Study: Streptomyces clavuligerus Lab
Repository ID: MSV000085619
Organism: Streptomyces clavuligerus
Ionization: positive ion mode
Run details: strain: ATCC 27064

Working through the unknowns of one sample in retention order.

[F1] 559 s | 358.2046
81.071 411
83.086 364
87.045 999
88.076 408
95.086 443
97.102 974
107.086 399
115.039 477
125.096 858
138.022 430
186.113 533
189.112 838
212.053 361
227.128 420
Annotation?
Candidate ion formulas, none certain: C18H32NO4S+ 0.85. If right, neutral C18H31NO4S, [M+H]+. Assuming C18H32NO4S+: main product ions: 227.128 C12H19O4+, 189.112 C9H17O4+, 186.113 C9H16NO3+, 138.022 C3H8NO3S+, 125.096 C8H13O+, 115.039 C5H7O3+, 107.086 C8H11+, 97.102 C7H13+, 95.086 C7H11+, 88.076 C4H10NO+, 87.045 C4H7O2+, 83.086 C6H11+, 81.071 C6H9+.

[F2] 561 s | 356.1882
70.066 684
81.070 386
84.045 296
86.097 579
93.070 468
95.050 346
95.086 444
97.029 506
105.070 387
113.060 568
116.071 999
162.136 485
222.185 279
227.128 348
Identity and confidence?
Low-mass fragments fit 116.071 C5H10NO2+, 113.060 C6H9O2+, 105.070 C8H9+, 97.029 C5H5O2+, 95.086 C7H11+, 95.050 C6H7O+, 93.070 C7H9+, 86.097 C5H12N+, 81.070 C6H9+. Commonly read as 86.097 (leucine or isoleucine immonium), though other structures fit.

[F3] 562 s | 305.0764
76.022 480
84.045 504 C4H6NO+
95.086 185
96.045 999 C5H6NO+
116.050 182 C8H6N+
118.032 346
126.055 963 C6H8NO2+
144.066 171
162.076 204
172.039 263 C10H6NO2+
174.045 225
192.055 170
271.169 170
289.179 238
Identity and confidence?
Ion C14H13N2O6+, likely [M+H]+ of C14H12N2O6; structure open. Likely class: Carboxylic acids and derivatives. This scan alone may not settle the call. (p = 0.93).
Chance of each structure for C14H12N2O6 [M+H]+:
- 2-(2-oxo-1,2-dihydroquinoline-4-carboxamido)succinic acid, O=C(O)CC(NC(=O)c1cc(O)nc2ccccc12)C(=O)O: 0.27
- none of these: 0.73

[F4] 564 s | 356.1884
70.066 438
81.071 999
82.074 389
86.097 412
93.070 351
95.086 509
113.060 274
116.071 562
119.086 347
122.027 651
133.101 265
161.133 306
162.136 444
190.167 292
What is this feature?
Low-mass fragments fit 161.133 C12H17+, 133.101 C10H13+, 119.086 C9H11+, 116.071 C5H10NO2+, 113.060 C6H9O2+, 95.086 C7H11+, 93.070 C7H9+, 86.097 C5H12N+, 81.071 C6H9+. Commonly read as 86.097 (leucine or isoleucine immonium), though other structures fit. Candidate ion formulas, none certain: C18H30NO4S+ 0.39.

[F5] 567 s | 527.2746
70.066 165 C4H8N+
72.081 60 C4H10N+
81.070 44 C6H9+
84.081 53 C5H10N+
86.097 162 C5H12N+
116.071 66 C5H10NO2+
120.081 44 C8H10N+
139.087 50 C7H11N2O+
183.076 59 C8H11N2O3+
250.141 999
284.117 44
301.075 64
492.256 82
510.264 71
What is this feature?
Ion C29H39N2O7+, likely [M+H]+ of C29H38N2O7; structure open. This scan alone may not settle the call. (p = 0.83)

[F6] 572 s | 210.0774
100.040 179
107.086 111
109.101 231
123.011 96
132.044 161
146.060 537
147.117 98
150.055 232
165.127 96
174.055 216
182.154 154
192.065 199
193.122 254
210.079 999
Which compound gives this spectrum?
Low-mass fragments fit 150.055 C8H8NO2+, 146.060 C9H8NO+, 107.086 C8H11+, 100.040 C4H6NO2+.

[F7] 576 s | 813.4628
85.029 385 C4H5O2+
91.040 214 C3H7O3+
95.086 489 C7H11+
107.086 264 C8H11+
109.102 395 C8H13+
121.101 262 C9H13+
135.117 260 C10H15+
141.018 999 C6H5O4+
149.133 242 C11H17+
422.350 402
439.357 278 C30H47O2+
440.361 581
457.368 224 C30H49O3+
458.371 531
Identity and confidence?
Tentatively Kudzusaponin SA1, CC1(C)CC2C3=CCC4C5(C)CCC(OC6OC(C(=O)O)C(O)C(O)C6OC6OC(CO)C(O)C(O)C6O)C(C)(CO)C5CCC4(C)C3(C)CCC2(C)C(O)C1O or a related isomer (C42H68O15, [M+H]+). (p = 0.51)

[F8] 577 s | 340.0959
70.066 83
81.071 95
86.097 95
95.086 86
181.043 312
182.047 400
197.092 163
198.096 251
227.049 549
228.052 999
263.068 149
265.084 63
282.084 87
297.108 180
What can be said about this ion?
Low-mass fragments fit 95.086 C7H11+, 86.097 C5H12N+, 81.071 C6H9+, 70.066 C4H8N+.

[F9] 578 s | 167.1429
73.065 999 C4H9O+
79.055 127 C6H7+
81.071 381 C6H9+
83.086 104 C6H11+
93.070 382 C7H9+
95.086 511 C7H11+
107.086 764 C8H11+
109.102 743 C8H13+
111.081 116 C7H11O+
121.101 393 C9H13+
123.117 204 C9H15+
125.096 114 C8H13O+
149.133 842 C11H17+
167.143 284 C11H19O+ precursor
What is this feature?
Ion C11H19O+, likely [M+H]+ of C11H18O; structure open. (p = 0.75).
Chance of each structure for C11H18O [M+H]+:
- 2,6,6-Trimethyl-1-cyclohexene-1-acetaldehyde, CC1=C(CC=O)C(C)(C)CCC1: 0.22
- 3-(2,2,3-trimethylcyclopent-3-en-1-yl)propanal, CC1=CCC(CCC=O)C1(C)C: 0.06
- 1-[(1R,2S)-1,2,4-trimethylcyclohex-3-en-1-yl]ethanone, CC(=O)C1(C)CCC(C)=CC1C: 0.05
- 2-(3,5,5-trimethylcyclohex-2-en-1-yl)acetaldehyde, CC1=CC(CC=O)CC(C)(C)C1: 0.04
- CC(C)=CC1C(CC=O)C1(C)C: 0.04
- none of these: 0.59

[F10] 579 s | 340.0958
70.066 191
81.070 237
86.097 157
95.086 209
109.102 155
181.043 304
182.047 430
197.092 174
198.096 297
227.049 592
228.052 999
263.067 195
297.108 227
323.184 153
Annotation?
Low-mass fragments fit 109.102 C8H13+, 95.086 C7H11+, 86.097 C5H12N+, 81.070 C6H9+, 70.066 C4H8N+. Commonly read as 86.097 (leucine or isoleucine immonium), 70.066 (proline immonium), though other structures fit.

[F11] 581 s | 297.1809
81.071 629 C6H9+
91.055 503 C7H7+
93.070 453 C7H9+
95.086 808 C7H11+
99.008 401 C4H3O3+
105.070 447 C8H9+
109.102 464 C8H13+
119.086 358 C9H11+
133.101 999 C10H13+
151.148 373 C11H19+
161.096 643 C11H13O+
179.107 353 C11H15O2+
187.097 499 C9H15O4+
225.112 470 C12H17O4+
What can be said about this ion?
Composition C15H25N2O4+; not identified further. This scan alone may not settle the call. (p = 0.93)

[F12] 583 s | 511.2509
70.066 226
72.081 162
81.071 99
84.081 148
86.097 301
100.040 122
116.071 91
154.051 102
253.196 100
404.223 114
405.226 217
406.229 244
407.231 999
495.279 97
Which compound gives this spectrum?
Low-mass fragments fit 154.051 C7H8NO3+, 116.071 C5H10NO2+, 100.040 C4H6NO2+, 86.097 C5H12N+, 84.081 C5H10N+. Commonly read as 86.097 (leucine or isoleucine immonium), though other structures fit.

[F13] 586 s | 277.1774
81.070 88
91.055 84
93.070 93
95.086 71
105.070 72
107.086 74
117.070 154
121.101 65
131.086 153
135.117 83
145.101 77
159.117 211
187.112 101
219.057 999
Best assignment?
Tentative composition C15H26NaO3+. Some main peaks are unassigned, so the spectrum may be mixed.

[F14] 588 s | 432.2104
70.066 39 C4H8N+
72.082 30 C4H10N+
86.097 77 C5H12N+
95.086 31 C7H11+
116.071 32 C5H10NO2+
137.071 27 C7H9N2O+
154.048 153 C5H9NNaO3+
276.132 52 C12H19N3NaO3+
277.116 256 C12H18N2NaO4+
302.111 65 C13H17N3NaO4+
303.095 258 C13H16N2NaO5+
320.123 31 C13H19N3NaO5+
388.222 39 C19H31N3NaO4+
432.210 999 C20H31N3NaO6+ precursor
Annotation?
Ion C20H31N3NaO6+, likely [M+Na]+ of C20H31N3O6; structure open. (p = 0.80)

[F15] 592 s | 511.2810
70.066 720 C4H8N+
81.071 362 C6H9+
86.097 547 C5H12N+
91.055 343 C7H7+
114.056 364 C5H8NO2+
139.087 429 C7H11N2O+
161.092 742 C6H13N2O3+
183.077 599 C8H11N2O3+
405.225 936
420.217 674 C26H30NO4+
438.226 403
475.260 727 C29H35N2O4+
483.071 661
493.271 999 C29H37N2O5+
Best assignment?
Ion C29H39N2O6+, likely [M+H]+ of C29H38N2O6; structure open. (p = 0.76)

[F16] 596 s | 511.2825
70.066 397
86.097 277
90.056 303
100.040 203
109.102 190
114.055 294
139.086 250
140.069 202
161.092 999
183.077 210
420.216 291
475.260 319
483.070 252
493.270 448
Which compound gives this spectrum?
Low-mass fragments fit 161.092 C6H13N2O3+, 114.055 C5H8NO2+, 109.102 C8H13+, 100.040 C4H6NO2+, 90.056 C3H8NO2+.

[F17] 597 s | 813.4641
85.029 307 C4H5O2+
95.086 530 C7H11+
107.086 292 C8H11+
109.102 379 C8H13+
119.086 266 C9H11+
121.101 291 C9H13+
135.117 279 C10H15+
141.018 999 C6H5O4+
147.117 234 C11H15+
149.133 264 C11H17+
422.351 415
440.361 605
457.367 234 C30H49O3+
458.371 577
What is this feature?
Tentatively Kudzusaponin SA1, CC1(C)CC2C3=CCC4C5(C)CCC(OC6OC(C(=O)O)C(O)C(O)C6OC6OC(CO)C(O)C(O)C6O)C(C)(CO)C5CCC4(C)C3(C)CCC2(C)C(O)C1O or a related isomer (C42H68O15, [M+H]+). (p = 0.51)

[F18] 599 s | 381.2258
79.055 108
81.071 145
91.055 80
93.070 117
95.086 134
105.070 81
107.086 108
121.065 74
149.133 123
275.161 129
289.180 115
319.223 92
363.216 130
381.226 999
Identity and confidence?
Losses from the precursor: H2O to 363.216. Low-mass fragments fit 149.133 C11H17+, 121.065 C8H9O+, 107.086 C8H11+, 105.070 C8H9+, 95.086 C7H11+, 93.070 C7H9+, 91.055 C7H7+, 81.071 C6H9+. Commonly read as 91.055 (benzyl or tropylium), though other structures fit.

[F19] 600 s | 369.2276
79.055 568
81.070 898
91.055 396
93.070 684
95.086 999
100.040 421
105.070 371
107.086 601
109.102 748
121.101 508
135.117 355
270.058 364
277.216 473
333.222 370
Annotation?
Low-mass fragments fit 135.117 C10H15+, 121.101 C9H13+, 109.102 C8H13+, 107.086 C8H11+, 105.070 C8H9+, 100.040 C4H6NO2+, 95.086 C7H11+, 93.070 C7H9+, 91.055 C7H7+, 81.070 C6H9+. Commonly read as 91.055 (benzyl or tropylium), though other structures fit.

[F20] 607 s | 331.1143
72.081 243 C4H10N+
84.045 927 C4H6NO+
96.045 258 C5H6NO+
102.055 266 C4H8NO2+
109.029 243 C6H5O2+
114.055 999 C5H8NO2+
130.050 416 C5H8NO3+
142.050 592 C6H8NO3+
148.061 419 C5H10NO4+
156.066 330 C7H10NO3+
160.061 721 C6H10NO4+
168.066 262 C8H10NO3+
289.103 456 C11H17N2O7+
313.178 588
Which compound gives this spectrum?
Ion C13H19N2O8+, likely [M+H]+ of C13H18N2O8; structure open. Likely class: Carboxylic acids and derivatives. (p = 0.81)

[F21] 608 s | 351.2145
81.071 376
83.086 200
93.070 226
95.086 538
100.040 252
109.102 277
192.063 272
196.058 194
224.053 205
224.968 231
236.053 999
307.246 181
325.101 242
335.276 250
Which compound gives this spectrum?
Low-mass fragments fit 109.102 C8H13+, 100.040 C4H6NO2+, 95.086 C7H11+, 93.070 C7H9+, 83.086 C6H11+, 81.071 C6H9+.

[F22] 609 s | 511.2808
70.066 428 C4H8N+
81.071 232 C6H9+
86.097 364 C5H12N+
116.071 234 C5H10NO2+
122.060 349 C7H8NO+
139.087 622 C7H11N2O+
140.070 314
164.070 258 C9H10NO2+
181.099 207
183.077 571 C8H11N2O3+
404.221 241 C23H32O6+•
422.230 207
477.271 545
495.277 999
Best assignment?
Ion C29H39N2O6+, likely [M+H]+ of C29H38N2O6; structure open. This scan alone may not settle the call. (p = 0.92)

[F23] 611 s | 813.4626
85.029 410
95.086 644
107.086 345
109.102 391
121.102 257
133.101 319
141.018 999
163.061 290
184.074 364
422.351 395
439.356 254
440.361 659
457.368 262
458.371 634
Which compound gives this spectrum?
Low-mass fragments fit 163.061 C6H11O5+, 141.018 C6H5O4+, 133.101 C10H13+, 121.102 C9H13+, 109.102 C8H13+, 107.086 C8H11+, 95.086 C7H11+, 85.029 C4H5O2+. Commonly read as 163.061 (hexose oxonium), though other structures fit.

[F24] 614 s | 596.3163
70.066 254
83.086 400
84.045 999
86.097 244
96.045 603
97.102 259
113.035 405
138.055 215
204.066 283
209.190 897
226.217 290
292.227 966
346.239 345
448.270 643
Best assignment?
Low-mass fragments fit 138.055 C7H8NO2+, 113.035 C4H5N2O2+, 97.102 C7H13+, 96.045 C5H6NO+, 86.097 C5H12N+, 84.045 C4H6NO+, 83.086 C6H11+. Commonly read as 86.097 (leucine or isoleucine immonium), 84.045 (glutamate or glutamine fragment), though other structures fit.

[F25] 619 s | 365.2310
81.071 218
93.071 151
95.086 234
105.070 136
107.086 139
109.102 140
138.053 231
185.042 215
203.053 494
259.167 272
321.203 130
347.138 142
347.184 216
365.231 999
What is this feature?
Low-mass fragments fit 109.102 C8H13+, 107.086 C8H11+, 105.070 C8H9+, 95.086 C7H11+, 93.071 C7H9+, 81.071 C6H9+.

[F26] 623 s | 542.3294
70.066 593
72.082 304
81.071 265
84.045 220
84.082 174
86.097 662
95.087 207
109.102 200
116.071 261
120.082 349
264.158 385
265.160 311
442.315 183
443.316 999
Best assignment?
Low-mass fragments fit 116.071 C5H10NO2+, 109.102 C8H13+, 86.097 C5H12N+. Commonly read as 86.097 (leucine or isoleucine immonium), though other structures fit.

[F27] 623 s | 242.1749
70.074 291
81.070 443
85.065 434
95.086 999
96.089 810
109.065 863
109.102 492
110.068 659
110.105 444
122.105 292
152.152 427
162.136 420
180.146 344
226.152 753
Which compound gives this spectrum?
Composition C13H24NO3+; not identified further. Some main peaks are unassigned, so the spectrum may be mixed.

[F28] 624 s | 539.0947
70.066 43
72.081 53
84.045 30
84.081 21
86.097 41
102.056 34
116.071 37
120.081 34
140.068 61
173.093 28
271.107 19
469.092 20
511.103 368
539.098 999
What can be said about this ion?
Low-mass fragments fit 120.081 C8H10N+, 116.071 C5H10NO2+, 102.056 C4H8NO2+, 86.097 C5H12N+, 84.081 C5H10N+, 84.045 C4H6NO+, 72.081 C4H10N+.

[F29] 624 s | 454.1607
70.066 36
86.097 32
116.071 38
120.081 24
138.053 212 C5H9NNaO2+
152.056 21
154.084 213 C6H13NNaO2+
226.014 83
244.025 64
251.137 999 C11H20N2NaO3+
261.121 27
357.109 88 C13H22N2NaO6S+
395.125 25
454.161 596 C18H29N3NaO7S+ precursor
Which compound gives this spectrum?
Ion C18H29N3NaO7S+, likely [M+Na]+ of C18H29N3O7S; structure open. (p = 0.77)
